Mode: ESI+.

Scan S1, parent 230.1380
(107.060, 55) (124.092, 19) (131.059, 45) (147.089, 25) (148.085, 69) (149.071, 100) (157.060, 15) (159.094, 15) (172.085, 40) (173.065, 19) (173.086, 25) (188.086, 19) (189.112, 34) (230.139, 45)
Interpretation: Low-mass fragments fit 157.060 C6H9N2O3+, 107.060 C6H7N2+. tR 13.1 min.

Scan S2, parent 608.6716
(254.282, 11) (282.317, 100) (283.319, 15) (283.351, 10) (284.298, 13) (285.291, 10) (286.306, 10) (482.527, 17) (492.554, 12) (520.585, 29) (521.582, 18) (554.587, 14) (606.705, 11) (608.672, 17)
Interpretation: Tentative composition C41H86NO+. tR 12.1 min.

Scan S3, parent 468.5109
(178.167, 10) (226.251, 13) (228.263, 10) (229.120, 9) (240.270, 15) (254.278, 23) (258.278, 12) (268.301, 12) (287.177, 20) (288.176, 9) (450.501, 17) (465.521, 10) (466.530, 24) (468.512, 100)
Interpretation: Neutral losses: H2O to 450.501. tR 10.5 min.

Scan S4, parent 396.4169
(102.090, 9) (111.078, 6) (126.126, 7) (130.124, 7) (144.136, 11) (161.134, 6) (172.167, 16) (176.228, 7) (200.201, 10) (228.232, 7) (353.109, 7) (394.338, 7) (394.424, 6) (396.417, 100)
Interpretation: Tentative composition C26H54NO+. This scan alone may not settle the call. tR 10.2 min.

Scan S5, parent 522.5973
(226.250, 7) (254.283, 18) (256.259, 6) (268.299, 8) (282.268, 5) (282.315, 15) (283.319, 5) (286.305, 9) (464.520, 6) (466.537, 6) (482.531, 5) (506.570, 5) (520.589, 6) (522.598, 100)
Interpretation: Tentative composition C36H76N+. tR 11.7 min.

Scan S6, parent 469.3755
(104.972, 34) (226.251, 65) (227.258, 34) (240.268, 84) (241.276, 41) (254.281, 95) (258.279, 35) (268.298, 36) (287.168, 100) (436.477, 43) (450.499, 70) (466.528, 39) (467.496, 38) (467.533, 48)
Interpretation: Unassigned. tR 10.4 min.

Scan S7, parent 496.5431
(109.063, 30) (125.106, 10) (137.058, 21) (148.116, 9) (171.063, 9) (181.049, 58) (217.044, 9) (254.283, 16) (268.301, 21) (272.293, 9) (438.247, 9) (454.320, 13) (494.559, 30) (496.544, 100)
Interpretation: Unassigned. tR 9.5 min.

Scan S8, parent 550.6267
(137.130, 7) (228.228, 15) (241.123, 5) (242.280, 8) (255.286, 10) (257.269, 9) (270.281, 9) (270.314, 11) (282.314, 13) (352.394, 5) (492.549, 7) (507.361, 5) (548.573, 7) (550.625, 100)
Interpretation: Tentative composition C38H80N+. This scan alone may not settle the call. tR 10.3 min.

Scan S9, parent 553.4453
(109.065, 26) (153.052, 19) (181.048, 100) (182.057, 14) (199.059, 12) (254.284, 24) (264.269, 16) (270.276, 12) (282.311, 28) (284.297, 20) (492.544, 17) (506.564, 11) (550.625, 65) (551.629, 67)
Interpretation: Tentative composition C33H61O6+. Much of the strong signal is not assigned to this ion. tR 10.3 min.

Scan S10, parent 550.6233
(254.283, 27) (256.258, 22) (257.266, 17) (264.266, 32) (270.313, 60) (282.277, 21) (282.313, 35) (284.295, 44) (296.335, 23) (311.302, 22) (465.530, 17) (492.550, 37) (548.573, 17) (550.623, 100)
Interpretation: No confident match or formula. tR 11.6 min.

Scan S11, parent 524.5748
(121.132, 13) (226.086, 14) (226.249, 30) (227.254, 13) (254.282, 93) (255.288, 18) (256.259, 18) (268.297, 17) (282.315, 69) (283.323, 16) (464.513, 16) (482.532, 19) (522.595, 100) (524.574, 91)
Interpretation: Unknown. tR 11.6 min.

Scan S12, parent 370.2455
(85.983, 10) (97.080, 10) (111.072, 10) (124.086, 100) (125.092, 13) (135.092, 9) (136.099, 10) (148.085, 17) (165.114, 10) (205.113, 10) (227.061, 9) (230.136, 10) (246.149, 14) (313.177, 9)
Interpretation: Low-mass fragments fit 135.092 C8H11N2+, 124.086 C6H10N3+. tR 13.2 min.

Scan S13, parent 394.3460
(101.972, 2) (107.084, 2)[C8H11+] (117.073, 2) (134.097, 14)[C9H12N+] (134.999, 2) (135.100, 2) (264.983, 2) (322.246, 3) (323.259, 5)[C23H33N+•] (324.269, 3)[C23H34N+] (355.253, 2) (362.995, 2) (387.137, 2) (394.347, 100)
Interpretation: Tentatively DODPA, CC(C)(C)CC(C)(C)c1ccc(Nc2ccc(C(C)(C)CC(C)(C)C)cc2)cc1 or a related isomer (C28H43N, [M+H]+). Likely class: Benzene and substituted derivatives. tR 9.8 min.
Chance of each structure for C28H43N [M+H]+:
- 41% DODPA, CC(C)(C)CC(C)(C)c1ccc(Nc2ccc(C(C)(C)CC(C)(C)C)cc2)cc1
- 3% 2,4-bis(2-methylheptan-2-yl)-N-phenylaniline, CCCCCC(C)(C)c1ccc(Nc2ccccc2)c(C(C)(C)CCCCC)c1
- 56% something else

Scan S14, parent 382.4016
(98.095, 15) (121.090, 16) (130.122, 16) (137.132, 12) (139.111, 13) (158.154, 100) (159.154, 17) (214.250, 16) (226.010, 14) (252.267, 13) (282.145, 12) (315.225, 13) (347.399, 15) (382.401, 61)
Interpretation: Tentative composition C25H52NO+. This scan alone may not settle the call. tR 10.3 min.

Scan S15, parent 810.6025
(146.984, 12)[C4H4O4P+] (184.072, 100)[C5H15NO4P+] (207.997, 42) (272.150, 17)[C13H22NO5+] (273.135, 10)[C16H19NO3+•] (316.060, 8) (339.287, 14)[C21H39O3+] (474.368, 9)[C26H53NO4P+] (494.560, 8) (627.525, 11) (628.532, 13)[C40H70NO4+] (629.563, 11) (808.574, 10) (810.596, 20)[precursor]
Interpretation: C46H85NO8P+; most likely C46H84NO8P as [M+H]+. No structure assigned. Likely class: Glycerophospholipids. tR 13.1 min.

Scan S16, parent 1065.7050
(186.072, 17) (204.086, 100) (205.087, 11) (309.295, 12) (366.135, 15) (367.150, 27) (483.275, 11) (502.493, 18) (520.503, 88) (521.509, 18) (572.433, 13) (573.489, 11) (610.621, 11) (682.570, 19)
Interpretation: C54H101N2O18+; most likely C54H100N2O18 as [M+H]+. No structure assigned. tR 9.1 min.

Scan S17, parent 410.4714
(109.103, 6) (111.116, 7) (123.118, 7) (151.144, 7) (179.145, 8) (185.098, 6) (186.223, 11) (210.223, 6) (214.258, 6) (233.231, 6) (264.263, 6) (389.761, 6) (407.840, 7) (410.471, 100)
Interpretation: Low-mass fragments fit 123.118 C9H15+, 111.116 C8H15+. tR 9.5 min.

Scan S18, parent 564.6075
(133.085, 15) (226.254, 17)[C15H32N+] (256.263, 19)[C16H34NO+] (267.267, 18)[C18H35O+] (268.305, 14) (282.315, 86)[C19H40N+] (283.315, 17) (284.294, 100)[C18H38NO+] (285.298, 23) (510.573, 17) (520.584, 19)[C36H74N+] (521.582, 18) (562.518, 16) (564.606, 19)
Interpretation: Tentative composition C38H78NO+. tR 11.3 min.

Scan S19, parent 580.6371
(240.267, 14) (254.283, 90)[C17H36N+] (255.287, 34) (256.262, 31)[C16H34NO+] (257.264, 12) (282.315, 100)[C19H40N+] (283.320, 18) (284.293, 23)[C18H38NO+] (492.549, 39)[C34H70N+] (493.546, 20) (494.568, 13)[C34H72N+] (510.554, 12) (562.591, 24) (580.643, 29)[precursor]
Interpretation: Tentative composition C39H82NO+. This scan alone may not settle the call. tR 12.2 min.

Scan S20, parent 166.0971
(87.004, 11) (107.062, 9) (109.078, 11) (120.080, 10) (121.082, 11) (122.101, 14) (123.091, 12)[C7H11N2+] (124.086, 100)[C6H10N3+] (125.053, 6) (125.089, 13) (125.917, 7) (135.163, 11) (149.093, 9)
Interpretation: C8H12N3O+; most likely C8H11N3O as [M+H]+. No structure assigned. tR 9.4 min.
Chance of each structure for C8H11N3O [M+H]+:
- 7% CC(=O)Nc1cc(C)cc(N)n1 (in silico)
- 5% CC(=O)Nc1ccc(C)c(N)n1 (in silico)
- 4% CC(=O)Nc1nc(N)ccc1C (in silico)
- 84% something else

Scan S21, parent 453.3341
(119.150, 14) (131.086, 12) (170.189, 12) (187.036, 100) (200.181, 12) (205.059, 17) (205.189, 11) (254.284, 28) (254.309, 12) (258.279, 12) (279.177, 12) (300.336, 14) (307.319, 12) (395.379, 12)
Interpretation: Low-mass fragments fit 131.086 C10H11+. tR 10.0 min.

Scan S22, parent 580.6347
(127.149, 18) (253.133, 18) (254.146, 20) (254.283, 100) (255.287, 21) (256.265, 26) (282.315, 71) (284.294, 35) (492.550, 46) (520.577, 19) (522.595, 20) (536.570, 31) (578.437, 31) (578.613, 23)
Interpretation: Low-mass fragments fit 127.149 C9H19+. tR 10.1 min.

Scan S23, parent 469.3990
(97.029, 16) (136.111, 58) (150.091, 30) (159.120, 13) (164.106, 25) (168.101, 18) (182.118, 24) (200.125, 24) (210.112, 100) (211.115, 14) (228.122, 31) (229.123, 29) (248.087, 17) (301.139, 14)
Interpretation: Formula candidates: C27H53N2O4+ (51% of fragment height). Low-mass fragments fit 136.111 C9H14N+, 97.029 C5H5O2+. tR 9.0 min.

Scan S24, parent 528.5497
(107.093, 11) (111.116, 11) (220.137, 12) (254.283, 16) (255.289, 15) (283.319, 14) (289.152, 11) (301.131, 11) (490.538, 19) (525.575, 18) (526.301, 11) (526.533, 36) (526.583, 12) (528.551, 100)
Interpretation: Tentative composition C37H70N+. tR 11.7 min.

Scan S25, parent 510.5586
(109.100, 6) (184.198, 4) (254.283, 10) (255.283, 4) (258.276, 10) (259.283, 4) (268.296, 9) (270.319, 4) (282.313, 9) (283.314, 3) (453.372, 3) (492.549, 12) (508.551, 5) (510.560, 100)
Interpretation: The ion is C34H72NO+. This scan alone may not settle the call. tR 9.3 min.

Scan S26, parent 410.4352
(108.039, 6) (123.041, 6) (123.979, 7) (135.950, 6) (140.137, 6) (148.979, 6) (158.154, 100)[C9H20NO+] (159.156, 8) (186.188, 5) (301.144, 6) (304.208, 7) (361.021, 7) (372.299, 6) (410.435, 82)[precursor]
Interpretation: Tentative composition C27H56NO+. Likely class: Fatty Acyls. tR 11.5 min.

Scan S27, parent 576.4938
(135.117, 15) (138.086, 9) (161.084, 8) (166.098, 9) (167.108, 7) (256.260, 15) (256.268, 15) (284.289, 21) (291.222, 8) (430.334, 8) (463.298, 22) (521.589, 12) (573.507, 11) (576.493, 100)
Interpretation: Tentative composition C34H67NNaO4+. This ion alone may not settle the call. tR 10.5 min.

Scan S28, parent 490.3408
(251.069, 5) (305.127, 19)[C19H17N2O2+] (361.190, 100)[C23H25N2O2+] (362.196, 18) (363.193, 6) (375.230, 10) (379.199, 6) (417.253, 36)[C27H33N2O2+] (418.258, 10) (443.347, 5) (444.461, 5) (473.313, 8)[C31H41N2O2+] (488.359, 6) (488.506, 4)
Interpretation: The ion is C31H44N3O2+. This scan alone may not settle the call. tR 9.0 min.

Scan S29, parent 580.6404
(254.284, 94)[C17H36N+] (256.265, 24) (268.301, 15)[C18H38N+] (282.316, 100)[C19H40N+] (283.317, 34) (283.343, 17) (284.299, 39) (286.306, 19) (492.553, 60)[C34H70N+] (493.558, 25) (494.556, 23) (510.561, 36)[C34H72NO+] (520.577, 21) (562.599, 17)
Interpretation: Tentative composition C39H82NO+. tR 11.2 min.

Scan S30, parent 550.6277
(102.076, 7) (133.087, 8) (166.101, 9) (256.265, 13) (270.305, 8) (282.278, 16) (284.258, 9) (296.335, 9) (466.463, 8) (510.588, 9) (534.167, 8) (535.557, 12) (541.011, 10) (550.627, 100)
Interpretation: Tentative composition C38H80N+. tR 9.7 min.

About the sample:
Species named by the depositors: Pseudomonas aeruginosa group
Mass spectrometer: maXis
Sample metadata: health: cystic fibrosis; setting: pH 5; material: sputum culture in artificial CF medium
Title: WinCF pH Experiments
